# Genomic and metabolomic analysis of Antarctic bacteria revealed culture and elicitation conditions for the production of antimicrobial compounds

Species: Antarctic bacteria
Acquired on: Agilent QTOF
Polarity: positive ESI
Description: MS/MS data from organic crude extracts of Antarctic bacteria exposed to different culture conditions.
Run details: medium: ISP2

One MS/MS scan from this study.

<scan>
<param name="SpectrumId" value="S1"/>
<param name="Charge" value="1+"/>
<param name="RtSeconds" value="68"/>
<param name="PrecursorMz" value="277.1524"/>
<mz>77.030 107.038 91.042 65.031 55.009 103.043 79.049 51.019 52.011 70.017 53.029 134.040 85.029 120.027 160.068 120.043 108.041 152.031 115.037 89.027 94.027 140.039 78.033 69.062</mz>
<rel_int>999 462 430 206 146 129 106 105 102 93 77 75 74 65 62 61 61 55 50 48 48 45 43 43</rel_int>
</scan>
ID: Ion formula C15H21N2O3+; adduct and structure open. This scan alone may not settle the call. Some main peaks are unassigned, so the spectrum may be mixed.
